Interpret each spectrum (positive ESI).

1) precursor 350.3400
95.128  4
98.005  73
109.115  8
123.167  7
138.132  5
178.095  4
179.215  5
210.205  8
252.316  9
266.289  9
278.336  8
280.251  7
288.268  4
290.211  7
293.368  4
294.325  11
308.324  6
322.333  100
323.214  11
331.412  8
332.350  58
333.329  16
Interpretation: The ion is C23H44NO+. This ion alone may not settle the call. Some main peaks are unassigned, so the spectrum may be mixed. Retention time: 37.6 min.

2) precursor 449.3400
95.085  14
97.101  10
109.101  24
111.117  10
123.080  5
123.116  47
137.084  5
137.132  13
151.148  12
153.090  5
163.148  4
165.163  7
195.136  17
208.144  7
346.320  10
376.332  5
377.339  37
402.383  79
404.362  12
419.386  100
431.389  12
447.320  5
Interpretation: Small ions: 165.163 C12H21+, 151.148 C11H19+, 137.132 C10H17+, 123.116 C9H15+, 111.117 C8H15+, 109.101 C8H13+, 97.101 C7H13+, 95.085 C7H11+. Retention time: 37.3 min.

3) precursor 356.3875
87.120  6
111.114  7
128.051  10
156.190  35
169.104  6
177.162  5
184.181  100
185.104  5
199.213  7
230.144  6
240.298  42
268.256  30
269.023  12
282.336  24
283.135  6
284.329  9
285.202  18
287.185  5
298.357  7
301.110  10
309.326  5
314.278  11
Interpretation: Ion formula probably C23H50NO+. Some main peaks are unassigned, so the spectrum may be mixed. Retention time: 37.4 min.

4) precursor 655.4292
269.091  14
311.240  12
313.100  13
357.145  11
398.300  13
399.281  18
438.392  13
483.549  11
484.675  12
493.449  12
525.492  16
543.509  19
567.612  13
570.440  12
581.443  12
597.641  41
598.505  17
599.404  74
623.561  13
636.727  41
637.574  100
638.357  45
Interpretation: Ion formula probably C38H59N2O7+. This ion alone may not settle the call. Retention time: 37.0 min.

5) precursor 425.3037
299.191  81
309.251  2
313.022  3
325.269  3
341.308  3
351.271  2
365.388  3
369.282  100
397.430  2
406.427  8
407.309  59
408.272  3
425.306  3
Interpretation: The ion is C28H41O3+. A better scan would help confirm this. Some main peaks are unassigned, so the spectrum may be mixed. Retention time: 37.4 min.

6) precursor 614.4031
91.054  100 = C7H7+
95.085  3
105.033  14 = C7H5O+
111.044  16 = C6H7O2+
129.054  26 = C6H9O3+
140.143  6
171.080  3
201.090  3
239.236  6 = C16H31O+
251.090  2
367.282  2
385.294  10 = C22H41O5+
475.397  9
502.413  3
Interpretation: Ion C36H56NO7+, likely [M+NH4]+ of C36H52O7; structure open. Estimated probability 0.86. Retention time: 37.0 min.
Ranked candidates for C36H52O7 [M+NH4]+: CCCCCCCCCCCCCCCC(=O)OCC(O)C1OC(c2ccccc2)OC2COC(c3ccccc3)OC21: 0.18; CC(C)CCCCCCCCCCCCC(=O)OCC(O)C1OC(c2ccccc2)OC2COC(c3ccccc3)OC21: 0.10; something else: 0.72

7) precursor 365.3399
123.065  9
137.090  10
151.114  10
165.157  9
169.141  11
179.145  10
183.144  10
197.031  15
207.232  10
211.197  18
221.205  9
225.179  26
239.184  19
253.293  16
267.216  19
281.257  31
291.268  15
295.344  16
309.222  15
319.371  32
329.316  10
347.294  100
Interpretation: The ion is C24H45O2+. A better scan would help confirm this. Some main peaks are unassigned, so the spectrum may be mixed. Retention time: 37.5 min.

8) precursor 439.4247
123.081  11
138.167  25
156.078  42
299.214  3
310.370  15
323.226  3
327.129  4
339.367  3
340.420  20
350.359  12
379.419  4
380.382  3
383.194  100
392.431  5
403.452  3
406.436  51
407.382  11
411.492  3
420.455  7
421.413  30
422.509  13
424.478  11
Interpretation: The ion is C27H55N2O2+. A better scan would help confirm this. Some main peaks are unassigned, so the spectrum may be mixed. Retention time: 37.1 min.

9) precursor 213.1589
98.109  15
112.090  11
113.099  8
138.104  59
141.179  3
153.126  100 = C10H17O+ (CH4N2O lost)
154.138  4
155.152  11
156.159  9
171.160  6
177.112  6
195.124  17 = C11H17NO2+•
196.205  17
Interpretation: Ion formula probably C11H21N2O2+. Estimated probability 0.77. Retention time: 37.5 min.

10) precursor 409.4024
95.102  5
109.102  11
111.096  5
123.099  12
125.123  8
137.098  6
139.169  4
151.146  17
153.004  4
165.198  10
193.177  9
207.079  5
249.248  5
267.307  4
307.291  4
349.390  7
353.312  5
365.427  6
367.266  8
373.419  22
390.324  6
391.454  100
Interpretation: The ion is C27H53O2+. A better scan would help confirm this. Some main peaks are unassigned, so the spectrum may be mixed. Retention time: 37.2 min.

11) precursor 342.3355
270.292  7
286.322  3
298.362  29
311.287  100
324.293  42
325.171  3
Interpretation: Ion formula probably C21H44NO2+. Some main peaks are unassigned, so the spectrum may be mixed. Retention time: 36.8 min.

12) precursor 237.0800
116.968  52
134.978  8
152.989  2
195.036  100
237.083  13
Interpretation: Likely calcium adduct ion: CaC8H21O3S+. Estimated probability 0.93. Retention time: 37.4 min.

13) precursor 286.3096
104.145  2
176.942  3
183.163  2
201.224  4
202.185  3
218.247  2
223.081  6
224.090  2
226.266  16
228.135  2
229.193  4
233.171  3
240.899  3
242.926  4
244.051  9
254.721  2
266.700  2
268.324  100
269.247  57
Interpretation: Ion formula probably C18H40NO+. Some main peaks are unassigned, so the spectrum may be mixed. Retention time: 37.6 min.

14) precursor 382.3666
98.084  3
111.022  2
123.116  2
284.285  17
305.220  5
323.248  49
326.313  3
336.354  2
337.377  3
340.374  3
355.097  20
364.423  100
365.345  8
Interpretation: Ion formula probably C24H48NO2+. Some main peaks are unassigned, so the spectrum may be mixed. Retention time: 36.7 min.

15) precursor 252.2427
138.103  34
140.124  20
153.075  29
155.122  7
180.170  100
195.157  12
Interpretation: Ion formula probably C15H30N3+. A better scan would help confirm this. Some main peaks are unassigned, so the spectrum may be mixed. Retention time: 37.0 min.

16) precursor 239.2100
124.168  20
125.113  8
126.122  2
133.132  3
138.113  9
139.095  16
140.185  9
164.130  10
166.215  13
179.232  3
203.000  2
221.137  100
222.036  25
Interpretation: The ion is C14H27N2O+. A better scan would help confirm this. Some main peaks are unassigned, so the spectrum may be mixed. Retention time: 37.4 min.

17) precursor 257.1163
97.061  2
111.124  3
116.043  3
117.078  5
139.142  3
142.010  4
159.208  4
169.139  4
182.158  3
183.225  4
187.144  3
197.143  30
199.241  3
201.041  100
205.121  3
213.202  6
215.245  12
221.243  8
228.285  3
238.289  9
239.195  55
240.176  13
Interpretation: Ion formula probably C16H17O3+. A better scan would help confirm this. Some main peaks are unassigned, so the spectrum may be mixed. Retention time: 37.7 min.

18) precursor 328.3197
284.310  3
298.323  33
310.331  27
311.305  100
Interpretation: The ion is C20H42NO2+. A better scan would help confirm this. Some main peaks are unassigned, so the spectrum may be mixed. Retention time: 37.5 min.

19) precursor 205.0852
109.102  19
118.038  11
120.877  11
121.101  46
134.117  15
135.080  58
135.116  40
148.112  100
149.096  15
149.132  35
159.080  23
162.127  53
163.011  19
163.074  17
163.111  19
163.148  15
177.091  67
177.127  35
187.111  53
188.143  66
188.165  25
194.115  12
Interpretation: Ion formula probably C12H13O3+. A better scan would help confirm this. Retention time: 37.2 min.

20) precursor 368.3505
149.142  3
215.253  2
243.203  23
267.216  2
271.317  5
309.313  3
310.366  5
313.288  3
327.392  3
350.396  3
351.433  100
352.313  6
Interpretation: The ion is C23H46NO2+. A better scan would help confirm this. Some main peaks are unassigned, so the spectrum may be mixed. Retention time: 37.6 min.

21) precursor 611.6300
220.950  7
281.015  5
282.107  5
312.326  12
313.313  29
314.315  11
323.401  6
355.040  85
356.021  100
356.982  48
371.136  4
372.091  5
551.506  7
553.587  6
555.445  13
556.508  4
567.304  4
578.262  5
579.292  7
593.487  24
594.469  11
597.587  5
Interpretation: Reads as siloxane background ion. A better scan would help confirm this. Estimated probability 0.93. Retention time: 37.1 min.

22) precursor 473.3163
305.129  4
361.192  36 = C21H30O3P+ (C8H16 lost)
417.254  100 = C25H38O3P+ (C4H8 lost)
473.317  18 = C29H46O3P+ (precursor)
Interpretation: Ion C29H46O3P+, likely [M+H]+ of C29H45O3P; structure open. Class: Benzene and substituted derivatives. Estimated probability 0.70. Retention time: 37.4 min.
Ranked candidates for C29H45O3P [M+H]+: CC(C)(C)c1ccc(OP(C)(=O)Oc2ccc(C(C)(C)C)cc2C(C)(C)C)c(C(C)(C)C)c1: 0.30; bis(2,4-ditert-butylphenyl) methyl phosphite, COP(Oc1ccc(C(C)(C)C)cc1C(C)(C)C)Oc1ccc(C(C)(C)C)cc1C(C)(C)C: 0.11; Cc1cc(C(C)(C)C)c(OP(O)Oc2ccc(C(C)(C)C)cc2C(C)(C)C)c(C(C)(C)C)c1: 0.04; Cc1cc(C(C)(C)C)cc(C(C)(C)C)c1OP(O)Oc1ccc(C(C)(C)C)cc1C(C)(C)C: 0.03; something else: 0.52

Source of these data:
Source: Homo sapiens
Instrument: LTQ Orbitrap Velos
Preparation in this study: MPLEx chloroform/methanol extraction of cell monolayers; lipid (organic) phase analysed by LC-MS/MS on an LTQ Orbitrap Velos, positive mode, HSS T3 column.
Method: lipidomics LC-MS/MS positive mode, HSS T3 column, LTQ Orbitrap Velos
Treatment: mock infection
Material: primary human airway epithelial cells
Time: 48 h
Dataset: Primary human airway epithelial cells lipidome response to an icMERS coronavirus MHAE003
